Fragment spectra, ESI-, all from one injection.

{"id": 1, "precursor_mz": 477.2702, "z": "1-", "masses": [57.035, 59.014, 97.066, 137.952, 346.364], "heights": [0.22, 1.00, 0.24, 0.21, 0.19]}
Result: Best ion formula, uncertain: C23H41O10-. Another ion of the same compound would help confirm this. Estimated probability 0.88. The spectrum may be mixed. It comes off at 656 s. Collision energy 30.

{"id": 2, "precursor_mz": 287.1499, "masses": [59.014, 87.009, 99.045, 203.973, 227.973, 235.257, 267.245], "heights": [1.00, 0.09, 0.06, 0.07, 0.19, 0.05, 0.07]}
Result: Best ion formula, uncertain: C14H23O6-. Estimated probability 0.57. The spectrum may be mixed. It comes off at 654 s. Collision energy 30.

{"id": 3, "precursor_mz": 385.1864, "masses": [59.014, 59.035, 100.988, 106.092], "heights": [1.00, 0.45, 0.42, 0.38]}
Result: Best ion formula, uncertain: C19H29O8-. Estimated probability 0.64. The spectrum may be mixed. It comes off at 654 s. Collision energy 30.

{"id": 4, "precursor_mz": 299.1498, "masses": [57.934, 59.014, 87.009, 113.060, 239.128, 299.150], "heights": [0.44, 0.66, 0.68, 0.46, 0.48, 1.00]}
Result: Precursor loses C2H4O2 to 239.128. Best ion formula, uncertain: C15H23O6-. Estimated probability 0.79. The spectrum may be mixed. It comes off at 655 s. Collision energy 30.

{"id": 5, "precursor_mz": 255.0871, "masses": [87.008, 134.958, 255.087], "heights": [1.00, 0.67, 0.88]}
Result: Best ion formula, uncertain: C12H15O6-. This scan alone may not settle the call. Estimated probability 0.88. The spectrum may be mixed. It comes off at 654 s. Collision energy 30.

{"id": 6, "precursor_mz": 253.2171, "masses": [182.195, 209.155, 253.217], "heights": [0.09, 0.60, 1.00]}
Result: Likely formula C16H30O2 ([M-H]-, ion C16H29O2-). This scan alone may not settle the call. Estimated probability 0.77. The spectrum may be mixed. It comes off at 655 s. Collision energy 30.

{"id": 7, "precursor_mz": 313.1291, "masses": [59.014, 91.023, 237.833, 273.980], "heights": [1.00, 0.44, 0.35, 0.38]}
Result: Best ion formula, uncertain: C15H21O7-. This scan alone may not settle the call. The spectrum may be mixed. It comes off at 655 s. Collision energy 30.

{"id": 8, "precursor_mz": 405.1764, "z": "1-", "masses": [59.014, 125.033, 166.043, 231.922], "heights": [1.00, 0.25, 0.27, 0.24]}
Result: The ion is C18H29O10-. This scan alone may not settle the call. Estimated probability 0.95. The spectrum may be mixed. It comes off at 655 s. Collision energy 30.

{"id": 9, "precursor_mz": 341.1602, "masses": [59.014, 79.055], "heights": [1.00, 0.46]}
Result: The ion is C17H25O7-. This scan alone may not settle the call. Estimated probability 0.97. The spectrum may be mixed. It comes off at 654 s. Collision energy 30.

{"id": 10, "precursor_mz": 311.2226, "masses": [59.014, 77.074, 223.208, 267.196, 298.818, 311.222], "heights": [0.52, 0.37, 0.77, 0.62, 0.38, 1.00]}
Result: The ion is C18H31O4-. The spectrum may be mixed. It comes off at 654 s. Collision energy 30.

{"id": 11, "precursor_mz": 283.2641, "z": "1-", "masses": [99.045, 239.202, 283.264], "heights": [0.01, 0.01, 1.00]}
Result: Likely formula C18H36O2 ([M-H]-, ion C18H35O2-). Likely class: Fatty Acyls. This scan alone may not settle the call. Estimated probability 0.86. It comes off at 655 s. Collision energy 30.

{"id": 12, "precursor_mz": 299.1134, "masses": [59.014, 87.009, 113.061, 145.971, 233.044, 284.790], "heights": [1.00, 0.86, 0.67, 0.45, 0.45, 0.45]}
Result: Best ion formula, uncertain: C14H19O7-. Estimated probability 0.74. The spectrum may be mixed. It comes off at 654 s. Collision energy 30.

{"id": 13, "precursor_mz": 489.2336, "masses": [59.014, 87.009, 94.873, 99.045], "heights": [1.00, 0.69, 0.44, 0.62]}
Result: Best ion formula, uncertain: C23H37O11-. Another ion of the same compound would help confirm this. Estimated probability 0.68. The spectrum may be mixed. It comes off at 654 s. Collision energy 30.

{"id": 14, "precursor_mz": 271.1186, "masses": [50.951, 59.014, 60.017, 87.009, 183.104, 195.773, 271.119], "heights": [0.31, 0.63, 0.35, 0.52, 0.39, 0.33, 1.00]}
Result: Best ion formula, uncertain: C13H19O6-. This scan alone may not settle the call. It comes off at 655 s. Collision energy 30.

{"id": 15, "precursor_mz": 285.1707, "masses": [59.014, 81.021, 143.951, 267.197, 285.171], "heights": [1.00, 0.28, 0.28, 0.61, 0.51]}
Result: Best ion formula, uncertain: C15H25O5-. This scan alone may not settle the call. The spectrum may be mixed. It comes off at 656 s. Collision energy 30.

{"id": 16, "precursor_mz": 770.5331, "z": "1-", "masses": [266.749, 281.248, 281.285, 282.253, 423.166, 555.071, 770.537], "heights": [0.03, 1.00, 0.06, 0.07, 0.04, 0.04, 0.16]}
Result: Best ion formula, uncertain: C42H77NO9P-. Estimated probability 0.61. It comes off at 657 s. Collision energy 30.

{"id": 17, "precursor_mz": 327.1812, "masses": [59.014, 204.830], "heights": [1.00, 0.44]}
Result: The ion is C17H27O6-. This scan alone may not settle the call. Estimated probability 0.93. The spectrum may be mixed. It comes off at 656 s. Collision energy 30.

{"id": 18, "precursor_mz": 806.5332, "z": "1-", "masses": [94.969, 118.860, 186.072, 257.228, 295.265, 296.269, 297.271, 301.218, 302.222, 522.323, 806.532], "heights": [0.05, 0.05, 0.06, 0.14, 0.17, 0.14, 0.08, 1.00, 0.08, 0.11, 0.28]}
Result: Best ion formula, uncertain: C45H77NO9P-. Estimated probability 0.64. It comes off at 654 s. Collision energy 30.
Candidates for C45H78NO9P [M-H]-, with the chance of each: CCC=CCC=CCC=CCC=CCC=CCCCC(=O)OC(COC(C)=O)COP(=O)(O)OCCNC(=O)CCCCCCCCCCCCCCCCC: 7%; CCC=CCC=CCC=CCC=CCC=CCCCC(=O)OCC(COP(=O)(O)OCCNC(=O)CCCCC)OC(=O)CCCCCCCCCCCCC: 5%; CCC=CCC=CCC=CCC=CCC=CCCCC(=O)OCC(COP(=O)(O)OCCNC(=O)CCCCCCCCC)OC(=O)CCCCCCCCC: 3%; not listed: 85%

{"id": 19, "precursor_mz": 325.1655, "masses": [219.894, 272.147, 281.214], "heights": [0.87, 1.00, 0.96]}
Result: The ion is C17H25O6-. This scan alone may not settle the call. The spectrum may be mixed. It comes off at 656 s. Collision energy 30.

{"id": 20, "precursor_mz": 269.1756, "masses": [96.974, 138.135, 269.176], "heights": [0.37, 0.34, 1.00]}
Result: Best ion formula, uncertain: C15H25O4-. This scan alone may not settle the call. The spectrum may be mixed. It comes off at 654 s. Collision energy 30.

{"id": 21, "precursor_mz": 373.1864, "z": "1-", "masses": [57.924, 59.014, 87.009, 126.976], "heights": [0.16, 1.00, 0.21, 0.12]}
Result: The ion is C18H29O8-. This scan alone may not settle the call. Estimated probability 0.96. It comes off at 657 s. Collision energy 30.

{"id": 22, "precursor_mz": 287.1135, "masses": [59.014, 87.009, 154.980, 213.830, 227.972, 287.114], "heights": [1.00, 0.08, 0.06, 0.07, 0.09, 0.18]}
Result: Best ion formula, uncertain: C13H19O7-. Estimated probability 0.56. The spectrum may be mixed. It comes off at 657 s. Collision energy 30.

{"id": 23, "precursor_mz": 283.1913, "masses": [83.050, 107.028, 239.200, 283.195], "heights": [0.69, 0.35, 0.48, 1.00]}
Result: The ion is C16H27O4-. The spectrum may be mixed. It comes off at 654 s. Collision energy 30.

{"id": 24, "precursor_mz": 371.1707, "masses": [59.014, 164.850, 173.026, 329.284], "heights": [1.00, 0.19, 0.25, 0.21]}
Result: Best ion formula, uncertain: C18H27O8-. Estimated probability 0.77. The spectrum may be mixed. It comes off at 655 s. Collision energy 30.

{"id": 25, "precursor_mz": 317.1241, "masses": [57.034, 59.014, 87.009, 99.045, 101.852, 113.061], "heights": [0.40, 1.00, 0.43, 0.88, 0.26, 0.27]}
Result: Best ion formula, uncertain: C14H21O8-. Estimated probability 0.57. The spectrum may be mixed. It comes off at 656 s. Collision energy 30.

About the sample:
Organism or sample type: Caenorhabditis elegans
Acquired on: Thermo Orbitrap ID-X Tribrid
Material: whole worms (day 1 adults)
Time: day 1 adult
Method: negative mode lipidomics, C18
Medium: NGM plates with OP50, 51 mM NaCl
Genotype: wild type
Run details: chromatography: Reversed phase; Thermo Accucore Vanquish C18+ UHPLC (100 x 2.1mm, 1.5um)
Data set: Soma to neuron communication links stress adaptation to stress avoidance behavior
